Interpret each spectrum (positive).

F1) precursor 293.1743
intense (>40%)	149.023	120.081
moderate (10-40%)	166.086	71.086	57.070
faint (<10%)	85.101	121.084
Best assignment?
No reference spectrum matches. No formula scored well. By mass alone: 120.081 C8H10N+, 85.101 C6H13+, 71.086 C5H11+, 57.070 C4H9+. Possible markers: 120.081 (phenylalanine immonium). Retention time: 5.3 min.

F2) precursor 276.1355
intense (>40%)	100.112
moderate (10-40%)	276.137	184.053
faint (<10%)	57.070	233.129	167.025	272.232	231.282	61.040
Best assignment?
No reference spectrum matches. Formula candidates: C12H23NO4P+, score 0.53. The first would be C12H22NO4P as [M+H]+. If C12H23NO4P+: fragment formulas: 100.112 C6H14N+, 57.070 C4H9+. Retention time: 5.3 min.

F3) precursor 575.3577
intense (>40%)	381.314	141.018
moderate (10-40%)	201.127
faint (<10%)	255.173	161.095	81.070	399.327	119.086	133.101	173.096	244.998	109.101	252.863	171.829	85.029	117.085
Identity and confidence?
Ion formula probably C33H51O8+. Retention time: 6.0 min.
Annotated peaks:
- 81.070 C6H9+
- 85.029 C4H5O2+
- 109.101 C8H13+
- 119.086 C9H11+
- 133.101 C10H13+
- 141.018 C6H5O4+
- 161.095 C11H13O+
- 173.096 C12H13O+
- 201.127 C14H17O+
- 255.173 C18H23O+
- 381.314 C27H41O+ (loss of C6H10O7)
- 399.327 C27H43O2+ (loss of C6H8O6)

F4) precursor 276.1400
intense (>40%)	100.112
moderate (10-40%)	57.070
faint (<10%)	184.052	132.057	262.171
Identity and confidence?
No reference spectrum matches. Formula candidates: C16H22NOS+, score 0.10. By mass alone: 100.112 C6H14N+, 57.070 C4H9+. Retention time: 6.3 min.

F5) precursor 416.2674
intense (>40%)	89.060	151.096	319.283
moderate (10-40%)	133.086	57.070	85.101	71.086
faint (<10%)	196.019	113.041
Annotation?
[M+NH4]+ of C18H38O7S; a weak lead is 2-[2-(2-dodecoxyethoxy)ethoxy]ethyl hydrogen sulfate, CCCCCCCCCCCCOCCOCCOCCOS(=O)(=O)O or something close to it. Retention time: 6.4 min.
Possible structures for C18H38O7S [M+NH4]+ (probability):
- 2-[2-(2-dodecoxyethoxy)ethoxy]ethyl hydrogen sulfate, CCCCCCCCCCCCOCCOCCOCCOS(=O)(=O)O, p=0.69
- something else, p=0.31
Annotated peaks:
- 57.070 C4H9+
- 71.086 C5H11+
- 85.101 C6H13+
- 89.060 C4H9O2+
- 133.086 C6H13O3+
- 151.096 C6H15O4+
- 319.283 C18H39O4+ (loss of H3NO3S)

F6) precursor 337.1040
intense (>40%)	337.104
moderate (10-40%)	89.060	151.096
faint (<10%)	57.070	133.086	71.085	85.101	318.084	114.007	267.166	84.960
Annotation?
[M+Na]+ of C18H18O5; best candidate, uncertain: Diethylene glycol dibenzoate, O=C(OCCOCCOC(=O)c1ccccc1)c1ccccc1. Another ion of the same compound would help confirm this. Retention time: 6.4 min.
Annotated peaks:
- 57.070 C4H9+
- 71.085 C5H11+
- 85.101 C6H13+
- 337.104 C18H18NaO5+ (precursor)

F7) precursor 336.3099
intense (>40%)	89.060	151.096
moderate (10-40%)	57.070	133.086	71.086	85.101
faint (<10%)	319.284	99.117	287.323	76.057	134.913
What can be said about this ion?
[M+NH4]+ of C18H38O4; probably Triethylene Glycol Monododecyl Ether, CCCCCCCCCCCCOCCOCCOCCO or a near isomer. Retention time: 6.4 min.
Possible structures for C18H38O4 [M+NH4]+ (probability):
- Triethylene Glycol Monododecyl Ether, CCCCCCCCCCCCOCCOCCOCCO, p=0.70
- 2-[2-[2-(10-methylundecoxy)ethoxy]ethoxy]ethanol, CC(C)CCCCCCCCCOCCOCCOCCO, p=0.06
- 2-[2-[2-(3-methylundecoxy)ethoxy]ethoxy]ethanol, CCCCCCCCC(C)CCOCCOCCOCCO, p=0.05
- 2-[2-[2-(9-methylundecoxy)ethoxy]ethoxy]ethanol, CCC(C)CCCCCCCCOCCOCCOCCO, p=0.04
- 2-[2-[2-(5-methylundecoxy)ethoxy]ethoxy]ethanol, CCCCCCC(C)CCCCOCCOCCOCCO, p=0.03
- something else, p=0.12
Annotated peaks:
- 57.070 C4H9+
- 71.086 C5H11+
- 85.101 C6H13+
- 99.117 C7H15+
- 151.096 C6H15O4+ (loss of C12H27N)
- 319.284 C18H39O4+ (loss of NH3)

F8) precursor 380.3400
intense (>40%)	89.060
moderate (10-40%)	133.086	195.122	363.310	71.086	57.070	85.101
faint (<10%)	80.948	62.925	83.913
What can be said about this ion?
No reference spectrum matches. No formula scored well. By mass alone: 133.086 C6H13O3+, 89.060 C4H9O2+, 85.101 C6H13+, 71.086 C5H11+, 57.070 C4H9+. Possible markers: 133.086 (polyethylene glycol unit), 89.060 (polyethylene glycol unit). Retention time: 6.4 min.

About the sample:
Source: Homo sapiens
MS platform: Q Exactive
Preparation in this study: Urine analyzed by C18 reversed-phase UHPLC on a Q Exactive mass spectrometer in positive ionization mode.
Sample metadata: method: C18 RP-UHPLC positive mode, Q Exactive; material: urine; clinical group: healthy
Dataset: SEED Grants - - Urine
Repository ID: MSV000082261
